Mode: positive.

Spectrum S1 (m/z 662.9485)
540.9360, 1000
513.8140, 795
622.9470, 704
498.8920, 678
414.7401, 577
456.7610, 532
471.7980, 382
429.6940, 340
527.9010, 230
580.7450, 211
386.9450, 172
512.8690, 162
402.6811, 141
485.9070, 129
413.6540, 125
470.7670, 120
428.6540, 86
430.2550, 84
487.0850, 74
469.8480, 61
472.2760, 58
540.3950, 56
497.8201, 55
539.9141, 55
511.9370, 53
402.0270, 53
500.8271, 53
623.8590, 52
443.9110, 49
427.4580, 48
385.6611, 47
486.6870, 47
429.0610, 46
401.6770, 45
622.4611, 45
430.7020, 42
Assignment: Reads as inorganic or metal-containing ion. (p = 0.65). Retention time: 2792 s.

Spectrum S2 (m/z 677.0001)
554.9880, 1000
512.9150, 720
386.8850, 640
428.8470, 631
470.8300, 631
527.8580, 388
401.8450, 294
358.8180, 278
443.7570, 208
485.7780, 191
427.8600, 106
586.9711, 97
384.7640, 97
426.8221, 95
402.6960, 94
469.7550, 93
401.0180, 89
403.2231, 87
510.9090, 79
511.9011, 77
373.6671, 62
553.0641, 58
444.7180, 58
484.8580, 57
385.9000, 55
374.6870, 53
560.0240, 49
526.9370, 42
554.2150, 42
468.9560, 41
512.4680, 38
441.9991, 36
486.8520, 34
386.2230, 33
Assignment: Reads as inorganic or metal-containing ion. (p = 0.65). Retention time: 2792 s.

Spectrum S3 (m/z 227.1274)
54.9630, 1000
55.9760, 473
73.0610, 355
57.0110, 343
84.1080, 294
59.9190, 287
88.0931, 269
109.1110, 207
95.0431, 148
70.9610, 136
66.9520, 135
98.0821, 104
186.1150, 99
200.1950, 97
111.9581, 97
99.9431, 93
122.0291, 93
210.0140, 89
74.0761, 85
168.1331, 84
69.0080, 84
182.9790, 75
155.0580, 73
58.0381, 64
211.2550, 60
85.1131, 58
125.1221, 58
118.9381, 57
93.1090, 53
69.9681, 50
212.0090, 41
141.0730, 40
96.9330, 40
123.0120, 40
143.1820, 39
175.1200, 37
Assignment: Ion formula probably C12H19O4+. A better scan would help confirm this. Some main peaks are unassigned, so the spectrum may be mixed. Retention time: 2794 s.

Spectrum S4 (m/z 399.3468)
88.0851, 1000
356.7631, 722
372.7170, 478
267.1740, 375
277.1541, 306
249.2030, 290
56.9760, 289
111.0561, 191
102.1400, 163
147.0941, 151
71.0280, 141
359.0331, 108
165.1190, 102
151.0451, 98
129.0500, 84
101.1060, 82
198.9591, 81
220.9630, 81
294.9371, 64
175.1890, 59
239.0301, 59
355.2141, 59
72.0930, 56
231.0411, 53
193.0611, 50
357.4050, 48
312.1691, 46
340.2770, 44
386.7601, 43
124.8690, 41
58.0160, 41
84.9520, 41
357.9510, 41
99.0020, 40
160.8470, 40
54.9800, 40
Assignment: Ion formula probably C24H47O4+. Some main peaks are unassigned, so the spectrum may be mixed. Retention time: 2793 s.

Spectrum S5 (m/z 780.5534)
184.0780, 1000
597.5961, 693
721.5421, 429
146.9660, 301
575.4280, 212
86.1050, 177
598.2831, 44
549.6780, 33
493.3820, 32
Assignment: Composition C44H79NO8P+; not identified further. Retention time: 2795 s.

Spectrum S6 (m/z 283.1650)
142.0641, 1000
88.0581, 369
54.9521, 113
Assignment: Ion formula probably C14H23N2O4+. A better scan would help confirm this. (p = 0.73). Retention time: 2792 s.
Ranked candidates for C7H11NO2 [2M+H]+: 1-morpholin-4-ylprop-2-en-1-one, C=CC(=O)N1CCOCC1 (0.24); not listed (0.76)
Fragment ions: m/z 142.0641 C10H8N+

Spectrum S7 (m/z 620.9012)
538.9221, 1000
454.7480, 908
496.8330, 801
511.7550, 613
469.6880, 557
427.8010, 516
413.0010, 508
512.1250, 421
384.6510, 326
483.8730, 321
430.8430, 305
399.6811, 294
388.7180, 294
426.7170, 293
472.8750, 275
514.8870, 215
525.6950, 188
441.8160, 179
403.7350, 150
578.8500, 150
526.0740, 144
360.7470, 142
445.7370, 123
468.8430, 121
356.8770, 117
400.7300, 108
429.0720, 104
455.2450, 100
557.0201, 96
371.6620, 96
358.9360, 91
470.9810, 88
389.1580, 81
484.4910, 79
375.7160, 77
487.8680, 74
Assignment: Reads as inorganic or metal-containing ion. (p = 0.65). Retention time: 2795 s.

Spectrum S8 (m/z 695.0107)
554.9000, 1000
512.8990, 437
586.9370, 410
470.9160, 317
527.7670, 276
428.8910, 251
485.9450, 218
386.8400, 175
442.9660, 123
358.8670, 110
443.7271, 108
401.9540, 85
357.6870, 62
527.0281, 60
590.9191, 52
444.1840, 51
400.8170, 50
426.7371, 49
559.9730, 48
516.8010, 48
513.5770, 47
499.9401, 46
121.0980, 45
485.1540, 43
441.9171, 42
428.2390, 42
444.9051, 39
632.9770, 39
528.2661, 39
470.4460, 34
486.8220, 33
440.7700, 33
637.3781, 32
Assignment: Reads as inorganic or metal-containing ion. (p = 0.65). Retention time: 2793 s.

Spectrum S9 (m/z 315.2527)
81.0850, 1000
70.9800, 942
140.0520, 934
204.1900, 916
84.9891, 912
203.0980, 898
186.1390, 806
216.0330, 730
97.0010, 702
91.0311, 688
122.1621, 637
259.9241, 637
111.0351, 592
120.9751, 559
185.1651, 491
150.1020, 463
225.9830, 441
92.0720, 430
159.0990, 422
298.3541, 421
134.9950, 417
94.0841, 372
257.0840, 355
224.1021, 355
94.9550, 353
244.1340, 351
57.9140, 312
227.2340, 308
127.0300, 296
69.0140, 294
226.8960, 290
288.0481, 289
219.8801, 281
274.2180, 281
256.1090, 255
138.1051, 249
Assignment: Ion formula probably C18H35O4+. A better scan would help confirm this. Some main peaks are unassigned, so the spectrum may be mixed. Retention time: 2793 s.

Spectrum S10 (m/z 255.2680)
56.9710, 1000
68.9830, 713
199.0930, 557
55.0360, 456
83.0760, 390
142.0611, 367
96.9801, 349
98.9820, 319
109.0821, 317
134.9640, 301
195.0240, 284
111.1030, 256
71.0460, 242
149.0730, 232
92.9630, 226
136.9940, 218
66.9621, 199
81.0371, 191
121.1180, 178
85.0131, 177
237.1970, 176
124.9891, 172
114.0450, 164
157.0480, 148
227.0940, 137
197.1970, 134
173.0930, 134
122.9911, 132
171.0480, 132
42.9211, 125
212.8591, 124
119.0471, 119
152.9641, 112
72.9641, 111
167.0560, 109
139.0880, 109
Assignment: No annotation. Retention time: 2793 s.

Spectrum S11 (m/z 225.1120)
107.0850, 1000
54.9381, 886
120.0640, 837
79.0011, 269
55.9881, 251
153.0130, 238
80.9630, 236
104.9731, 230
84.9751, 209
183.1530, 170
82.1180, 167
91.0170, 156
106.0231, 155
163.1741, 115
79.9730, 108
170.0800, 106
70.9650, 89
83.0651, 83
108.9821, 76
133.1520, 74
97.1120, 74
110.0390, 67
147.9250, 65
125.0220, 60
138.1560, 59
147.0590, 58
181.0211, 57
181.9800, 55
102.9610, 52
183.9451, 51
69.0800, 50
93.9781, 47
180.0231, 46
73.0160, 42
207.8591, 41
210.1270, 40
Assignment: Ion formula probably C12H17O4+. Some main peaks are unassigned, so the spectrum may be mixed. Retention time: 2793 s.

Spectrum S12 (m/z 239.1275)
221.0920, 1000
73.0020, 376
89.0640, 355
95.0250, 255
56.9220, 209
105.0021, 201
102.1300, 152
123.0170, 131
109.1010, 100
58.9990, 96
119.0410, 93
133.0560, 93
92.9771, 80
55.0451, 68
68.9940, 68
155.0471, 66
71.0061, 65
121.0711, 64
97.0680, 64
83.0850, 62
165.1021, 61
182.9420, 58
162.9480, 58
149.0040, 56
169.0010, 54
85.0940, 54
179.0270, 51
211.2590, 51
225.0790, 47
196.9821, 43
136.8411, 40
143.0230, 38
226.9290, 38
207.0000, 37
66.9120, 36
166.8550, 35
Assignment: No confident match or formula. Retention time: 2793 s.

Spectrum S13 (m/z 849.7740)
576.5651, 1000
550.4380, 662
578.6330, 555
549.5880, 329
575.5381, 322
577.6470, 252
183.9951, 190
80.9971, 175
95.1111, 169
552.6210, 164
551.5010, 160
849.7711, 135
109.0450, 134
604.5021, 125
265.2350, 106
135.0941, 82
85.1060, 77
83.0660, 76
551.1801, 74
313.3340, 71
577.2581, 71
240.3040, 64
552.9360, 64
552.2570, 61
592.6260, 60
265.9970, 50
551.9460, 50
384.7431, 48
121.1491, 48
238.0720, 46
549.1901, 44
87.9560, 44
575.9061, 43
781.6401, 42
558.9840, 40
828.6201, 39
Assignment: Ion formula probably C53H102NO6+. The selected precursor is its M+1 isotope peak. Retention time: 2793 s.

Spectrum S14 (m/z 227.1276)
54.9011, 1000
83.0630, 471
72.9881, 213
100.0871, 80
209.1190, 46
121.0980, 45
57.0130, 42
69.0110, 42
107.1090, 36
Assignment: Composition C12H19O4+; not identified further. A better scan would help confirm this. Some main peaks are unassigned, so the spectrum may be mixed. Retention time: 2792 s.

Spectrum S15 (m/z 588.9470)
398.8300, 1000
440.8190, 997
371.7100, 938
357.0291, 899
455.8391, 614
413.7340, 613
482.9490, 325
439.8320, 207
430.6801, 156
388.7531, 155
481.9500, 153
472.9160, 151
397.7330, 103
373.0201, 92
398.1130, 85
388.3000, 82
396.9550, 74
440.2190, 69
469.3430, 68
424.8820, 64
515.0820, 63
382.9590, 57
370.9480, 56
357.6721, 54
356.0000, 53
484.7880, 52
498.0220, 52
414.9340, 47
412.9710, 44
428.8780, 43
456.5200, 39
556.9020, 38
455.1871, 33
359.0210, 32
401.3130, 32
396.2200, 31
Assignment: Reads as inorganic or metal-containing ion. (p = 0.65). Retention time: 2794 s.

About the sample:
Organism or sample type: Homo sapiens
Mass spectrometer: Orbitrap Eclipse
Preparation in this study: NIST SRM 1950 plasma lipid extract, capillary nanoLC, nanoelectrospray, Orbitrap Eclipse; data-dependent MS/MS acquired in Orbitrap or linear ion trap.
Study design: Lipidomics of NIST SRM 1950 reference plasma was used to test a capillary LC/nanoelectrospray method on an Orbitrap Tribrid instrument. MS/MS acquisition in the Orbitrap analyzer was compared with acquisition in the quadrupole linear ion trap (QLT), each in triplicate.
Method: MS/MS in quadrupole linear ion trap
Material: plasma (NIST SRM 1950 reference material)
Title: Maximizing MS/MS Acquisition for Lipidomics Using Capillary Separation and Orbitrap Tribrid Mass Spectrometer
Keywords: lipidomics, nanoLC, tribrid instrument
